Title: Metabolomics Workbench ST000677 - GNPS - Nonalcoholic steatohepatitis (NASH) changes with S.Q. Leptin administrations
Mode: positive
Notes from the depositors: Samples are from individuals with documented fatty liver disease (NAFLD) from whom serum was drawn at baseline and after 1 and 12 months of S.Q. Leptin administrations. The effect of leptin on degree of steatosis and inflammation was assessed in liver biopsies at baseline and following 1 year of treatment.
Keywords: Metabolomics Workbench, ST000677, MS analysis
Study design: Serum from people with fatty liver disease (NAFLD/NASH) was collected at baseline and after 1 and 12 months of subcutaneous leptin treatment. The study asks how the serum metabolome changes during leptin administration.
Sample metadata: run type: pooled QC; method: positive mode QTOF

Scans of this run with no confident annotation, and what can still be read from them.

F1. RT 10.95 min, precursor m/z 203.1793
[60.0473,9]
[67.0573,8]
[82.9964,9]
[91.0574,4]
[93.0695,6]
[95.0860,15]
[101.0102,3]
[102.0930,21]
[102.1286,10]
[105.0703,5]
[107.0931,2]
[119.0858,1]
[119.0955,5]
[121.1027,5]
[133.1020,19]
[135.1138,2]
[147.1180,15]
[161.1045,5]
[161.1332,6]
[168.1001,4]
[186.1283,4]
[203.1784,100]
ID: Ion formula C15H23+; adduct and structure open.

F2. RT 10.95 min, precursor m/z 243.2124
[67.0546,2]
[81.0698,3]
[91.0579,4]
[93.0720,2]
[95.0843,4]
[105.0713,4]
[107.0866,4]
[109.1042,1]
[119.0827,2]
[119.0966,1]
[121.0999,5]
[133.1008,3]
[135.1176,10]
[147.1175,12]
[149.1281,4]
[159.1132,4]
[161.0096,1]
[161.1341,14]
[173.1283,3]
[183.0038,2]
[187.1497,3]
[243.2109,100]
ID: Ion formula C18H27+; adduct and structure open. A better scan would help confirm this.

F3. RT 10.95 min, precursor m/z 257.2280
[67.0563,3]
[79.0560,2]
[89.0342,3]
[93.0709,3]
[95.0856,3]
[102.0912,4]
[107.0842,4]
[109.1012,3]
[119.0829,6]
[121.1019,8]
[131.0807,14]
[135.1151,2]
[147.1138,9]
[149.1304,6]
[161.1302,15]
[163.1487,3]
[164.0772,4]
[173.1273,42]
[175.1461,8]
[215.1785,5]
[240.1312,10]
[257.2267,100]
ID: Best ion formula, uncertain: C19H29+. A better scan would help confirm this.
